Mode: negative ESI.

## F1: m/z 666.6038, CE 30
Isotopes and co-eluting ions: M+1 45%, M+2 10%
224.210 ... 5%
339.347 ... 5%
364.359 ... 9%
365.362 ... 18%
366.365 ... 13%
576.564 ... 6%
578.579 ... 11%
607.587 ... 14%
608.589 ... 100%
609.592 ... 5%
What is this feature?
Tentative composition C41H80NO5-. Much of the strong signal is not assigned to this ion. Eluted at 17.7 min.

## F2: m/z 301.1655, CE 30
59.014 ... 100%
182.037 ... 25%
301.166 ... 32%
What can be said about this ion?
The ion is C15H25O6-. A better scan would help confirm this. The spectrum may be mixed. Eluted at 17.7 min.
Fragment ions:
  59.014 = C2H3O2-
  301.166 = C15H25O6- precursor

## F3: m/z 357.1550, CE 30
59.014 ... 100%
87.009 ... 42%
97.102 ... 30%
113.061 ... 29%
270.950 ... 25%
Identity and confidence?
Tentative composition C17H25O8-. The spectrum may be mixed. Eluted at 17.7 min.
Fragment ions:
  59.014 = C2H3O2-
  87.009 = C3H3O3-
  97.102 = C7H13-
  113.061 = C6H9O2-

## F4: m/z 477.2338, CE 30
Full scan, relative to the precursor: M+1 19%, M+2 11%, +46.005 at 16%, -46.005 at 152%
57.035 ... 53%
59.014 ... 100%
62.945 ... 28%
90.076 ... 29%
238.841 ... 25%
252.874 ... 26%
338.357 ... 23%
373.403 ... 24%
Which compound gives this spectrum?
Tentative composition C22H37O11-. A better scan would help confirm this. Much of the strong signal is not assigned to this ion. Eluted at 17.7 min.

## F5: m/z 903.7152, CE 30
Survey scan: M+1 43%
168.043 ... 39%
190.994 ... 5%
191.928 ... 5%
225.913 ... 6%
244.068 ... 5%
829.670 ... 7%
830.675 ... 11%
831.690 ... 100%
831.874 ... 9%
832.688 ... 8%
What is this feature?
Tentative composition C50H100N2O9P-. A better scan would help confirm this. Eluted at 17.8 min.

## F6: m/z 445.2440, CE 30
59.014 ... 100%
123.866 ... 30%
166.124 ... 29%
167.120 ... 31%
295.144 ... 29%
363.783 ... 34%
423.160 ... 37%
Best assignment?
Tentative composition C22H37O9-. A better scan would help confirm this. Much of the strong signal is not assigned to this ion. The spectrum may be mixed. Eluted at 17.8 min.

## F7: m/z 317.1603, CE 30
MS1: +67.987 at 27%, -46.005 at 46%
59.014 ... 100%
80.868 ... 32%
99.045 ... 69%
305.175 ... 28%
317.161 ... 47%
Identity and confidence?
Tentative composition C15H25O7-. Eluted at 17.8 min.
Fragment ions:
  59.014 = C2H3O2-
  99.045 = C5H7O2-
  317.161 = C15H25O7- precursor

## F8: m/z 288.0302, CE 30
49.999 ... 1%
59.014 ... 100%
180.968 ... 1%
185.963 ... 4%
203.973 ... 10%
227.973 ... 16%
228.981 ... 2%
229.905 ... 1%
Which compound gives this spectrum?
Ranked ion formulas (unconfirmed): C11H12Cl2N3O2-, score 0.32. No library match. The spectrum may be mixed. Eluted at 17.8 min.

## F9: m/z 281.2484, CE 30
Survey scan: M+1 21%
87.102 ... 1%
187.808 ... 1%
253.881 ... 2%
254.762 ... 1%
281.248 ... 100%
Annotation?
Tentative composition C18H33O2-. A better scan would help confirm this. Eluted at 17.7 min.

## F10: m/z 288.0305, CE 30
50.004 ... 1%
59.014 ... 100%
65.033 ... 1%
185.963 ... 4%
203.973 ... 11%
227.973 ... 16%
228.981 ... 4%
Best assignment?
Ranked ion formulas (unconfirmed): C11H12Cl2N3O2-, score 0.66. The first would be C11H13Cl2N3O2 as [M-H]-. If C11H12Cl2N3O2-: peaks explained: 227.973 C8H4Cl2N3O-, 203.973 C6H4Cl2N3O-, 185.963 C6H2Cl2N3-, 59.014 C2H3O2-. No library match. The spectrum may be mixed. Eluted at 17.7 min.

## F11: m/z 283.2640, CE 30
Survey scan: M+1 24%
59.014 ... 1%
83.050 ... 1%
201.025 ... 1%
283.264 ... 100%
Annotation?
Tentative composition C18H35O2-. Possibly formed in the source. Eluted at 17.8 min.
Fragment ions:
  59.014 = C2H3O2-
  83.050 = C5H7O-
  283.264 = C18H35O2- precursor

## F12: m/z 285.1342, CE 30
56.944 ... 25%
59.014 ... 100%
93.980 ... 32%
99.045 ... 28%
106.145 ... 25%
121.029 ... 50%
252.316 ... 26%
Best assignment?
The ion is C14H21O6-. A better scan would help confirm this. The spectrum may be mixed. Eluted at 17.7 min.
Fragment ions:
  59.014 = C2H3O2-
  99.045 = C5H7O2-
  121.029 = C7H5O2-

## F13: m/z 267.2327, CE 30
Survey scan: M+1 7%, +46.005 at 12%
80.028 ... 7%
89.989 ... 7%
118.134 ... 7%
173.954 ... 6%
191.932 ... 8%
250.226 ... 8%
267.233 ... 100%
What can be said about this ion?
Tentative composition C17H31O2-. A better scan would help confirm this. Eluted at 17.7 min.

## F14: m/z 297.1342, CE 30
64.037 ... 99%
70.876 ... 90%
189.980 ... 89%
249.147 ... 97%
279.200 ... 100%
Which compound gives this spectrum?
Tentative composition C15H21O6-. A better scan would help confirm this. The spectrum may be mixed. Eluted at 17.7 min.

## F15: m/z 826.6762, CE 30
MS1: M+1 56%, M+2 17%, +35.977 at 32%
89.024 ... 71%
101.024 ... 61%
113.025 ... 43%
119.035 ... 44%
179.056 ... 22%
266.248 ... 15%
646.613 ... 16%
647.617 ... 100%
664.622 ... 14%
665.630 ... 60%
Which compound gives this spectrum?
Tentative composition C48H92NO9-. This ion alone may not settle the call. Eluted at 17.7 min.
Fragment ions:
  89.024 = C3H5O3-
  101.024 = C4H5O3-
  113.025 = C5H5O3-
  119.035 = C4H7O4-
  179.056 = C6H11O6-
  266.248 = C17H32NO-
  646.613 = C42H80NO3-

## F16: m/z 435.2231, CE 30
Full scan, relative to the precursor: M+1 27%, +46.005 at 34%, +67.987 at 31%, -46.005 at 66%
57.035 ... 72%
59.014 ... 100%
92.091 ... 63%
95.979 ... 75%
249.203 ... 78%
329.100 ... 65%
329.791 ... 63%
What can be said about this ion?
The ion is C20H35O10-. This ion alone may not settle the call. Much of the strong signal is not assigned to this ion. Eluted at 17.7 min.

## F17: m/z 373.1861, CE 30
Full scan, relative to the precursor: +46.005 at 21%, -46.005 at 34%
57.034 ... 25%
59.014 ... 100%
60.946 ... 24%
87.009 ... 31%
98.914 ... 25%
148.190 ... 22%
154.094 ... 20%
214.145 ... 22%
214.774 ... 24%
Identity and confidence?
Tentative composition C18H29O8-. Eluted at 17.8 min.
Fragment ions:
  57.034 = C3H5O-
  59.014 = C2H3O2-
  87.009 = C3H3O3-

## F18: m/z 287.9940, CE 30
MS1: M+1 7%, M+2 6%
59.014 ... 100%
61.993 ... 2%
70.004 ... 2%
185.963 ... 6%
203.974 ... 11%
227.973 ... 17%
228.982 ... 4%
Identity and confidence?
Precursor loses C2H4O2 to 227.973. Ranked ion formulas (unconfirmed): C6H11NO8PS-, score 0.20. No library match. Eluted at 17.8 min.

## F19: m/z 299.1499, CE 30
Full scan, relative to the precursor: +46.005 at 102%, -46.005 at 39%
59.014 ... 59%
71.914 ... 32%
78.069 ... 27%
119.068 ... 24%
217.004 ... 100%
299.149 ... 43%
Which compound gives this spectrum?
Tentative composition C15H23O6-. This ion alone may not settle the call. Eluted at 17.8 min.

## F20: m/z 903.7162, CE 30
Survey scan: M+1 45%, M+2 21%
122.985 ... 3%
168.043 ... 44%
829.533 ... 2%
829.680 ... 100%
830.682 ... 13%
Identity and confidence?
Tentatively the lipid SM 43:1;O3 (C48H97N2O7P, [M+CH3COO]-). Eluted at 17.8 min.
Fragment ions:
  168.043 = C4H11NO4P-
  829.680 = C47H94N2O7P-

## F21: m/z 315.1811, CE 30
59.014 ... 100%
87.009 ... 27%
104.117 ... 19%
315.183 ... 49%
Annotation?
Tentative composition C16H27O6-. The spectrum may be mixed. Eluted at 17.7 min.
Fragment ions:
  59.014 = C2H3O2-
  87.009 = C3H3O3-
  315.183 = C16H27O6- precursor

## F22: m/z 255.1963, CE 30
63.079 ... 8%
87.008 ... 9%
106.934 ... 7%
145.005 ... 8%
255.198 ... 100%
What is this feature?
Tentative composition C15H27O3-. The spectrum may be mixed. Eluted at 17.7 min.

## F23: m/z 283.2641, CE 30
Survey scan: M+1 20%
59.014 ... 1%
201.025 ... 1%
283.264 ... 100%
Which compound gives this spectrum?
The ion is C18H35O2-. Possibly formed in the source. Eluted at 17.7 min.

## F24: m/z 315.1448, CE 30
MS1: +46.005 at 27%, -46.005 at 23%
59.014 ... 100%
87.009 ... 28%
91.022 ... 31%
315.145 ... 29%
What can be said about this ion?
The ion is C15H23O7-. A better scan would help confirm this. Eluted at 17.8 min.
Fragment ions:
  59.014 = C2H3O2-
  87.009 = C3H3O3-
  315.145 = C15H23O7- precursor

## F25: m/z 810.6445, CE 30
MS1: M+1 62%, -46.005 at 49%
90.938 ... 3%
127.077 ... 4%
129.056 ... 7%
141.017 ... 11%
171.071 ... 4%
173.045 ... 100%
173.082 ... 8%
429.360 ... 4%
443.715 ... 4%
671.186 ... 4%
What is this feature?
Formula: undetermined. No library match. Eluted at 17.8 min.

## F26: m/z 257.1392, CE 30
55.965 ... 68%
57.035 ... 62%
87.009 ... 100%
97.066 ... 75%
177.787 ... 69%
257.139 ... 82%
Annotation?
Tentative composition C13H21O5-. The spectrum may be mixed. Eluted at 17.7 min.
Fragment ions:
  57.035 = C3H5O-
  87.009 = C3H3O3-
  97.066 = C6H9O-
  257.139 = C13H21O5- precursor

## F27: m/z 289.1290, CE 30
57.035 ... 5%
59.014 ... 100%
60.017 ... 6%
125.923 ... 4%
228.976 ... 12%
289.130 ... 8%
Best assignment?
Tentative composition C13H21O7-. A better scan would help confirm this. The spectrum may be mixed. Eluted at 17.7 min.
Fragment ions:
  57.035 = C3H5O-
  59.014 = C2H3O2-
  289.130 = C13H21O7- precursor

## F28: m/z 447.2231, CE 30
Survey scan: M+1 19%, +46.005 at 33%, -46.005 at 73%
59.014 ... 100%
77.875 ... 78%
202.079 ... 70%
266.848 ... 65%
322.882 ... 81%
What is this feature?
Tentative composition C21H35O10-. A better scan would help confirm this. Much of the strong signal is not assigned to this ion. Eluted at 17.7 min.

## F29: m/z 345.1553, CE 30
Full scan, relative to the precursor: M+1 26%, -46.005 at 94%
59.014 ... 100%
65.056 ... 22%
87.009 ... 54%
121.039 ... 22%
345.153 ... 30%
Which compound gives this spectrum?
Tentative composition C16H25O8-. Eluted at 17.8 min.
Fragment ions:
  59.014 = C2H3O2-
  87.009 = C3H3O3-
  345.153 = C16H25O8- precursor

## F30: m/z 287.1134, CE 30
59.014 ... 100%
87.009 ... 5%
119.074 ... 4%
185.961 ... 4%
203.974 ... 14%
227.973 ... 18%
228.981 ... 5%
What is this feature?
Tentative composition C13H19O7-. The spectrum may be mixed. Eluted at 17.7 min.
Fragment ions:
  59.014 = C2H3O2-
  87.009 = C3H3O3-

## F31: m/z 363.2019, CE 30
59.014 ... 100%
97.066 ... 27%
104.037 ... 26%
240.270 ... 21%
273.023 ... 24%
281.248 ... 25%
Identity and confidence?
Tentative composition C17H31O8-. The spectrum may be mixed. Eluted at 17.7 min.
Fragment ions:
  59.014 = C2H3O2-
  97.066 = C6H9O-

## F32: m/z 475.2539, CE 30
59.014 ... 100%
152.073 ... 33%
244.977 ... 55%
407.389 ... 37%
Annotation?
Tentative composition C23H39O10-. This ion alone may not settle the call. Much of the strong signal is not assigned to this ion. The spectrum may be mixed. Eluted at 17.7 min.

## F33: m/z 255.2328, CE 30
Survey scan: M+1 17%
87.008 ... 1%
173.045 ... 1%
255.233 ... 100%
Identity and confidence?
Tentative composition C16H31O2-. A better scan would help confirm this. Eluted at 17.7 min.

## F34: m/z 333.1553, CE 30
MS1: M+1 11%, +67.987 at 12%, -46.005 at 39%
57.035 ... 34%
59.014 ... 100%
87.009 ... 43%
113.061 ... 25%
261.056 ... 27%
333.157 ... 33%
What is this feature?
Tentative composition C15H25O8-. Eluted at 17.7 min.
Fragment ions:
  57.035 = C3H5O-
  59.014 = C2H3O2-
  87.009 = C3H3O3-
  113.061 = C6H9O2-
  333.157 = C15H25O8- precursor

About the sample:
Organism: Caenorhabditis elegans
Acquired on: Thermo Orbitrap ID-X Tribrid
Study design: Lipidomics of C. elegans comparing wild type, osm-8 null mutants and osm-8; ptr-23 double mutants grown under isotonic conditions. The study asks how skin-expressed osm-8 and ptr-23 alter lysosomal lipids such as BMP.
Run details: material: whole worms (day 1 adults); medium: NGM plates with OP50, 51 mM NaCl; time: day 1 adult; method: negative mode lipidomics, C18; genotype: wild type
Dataset: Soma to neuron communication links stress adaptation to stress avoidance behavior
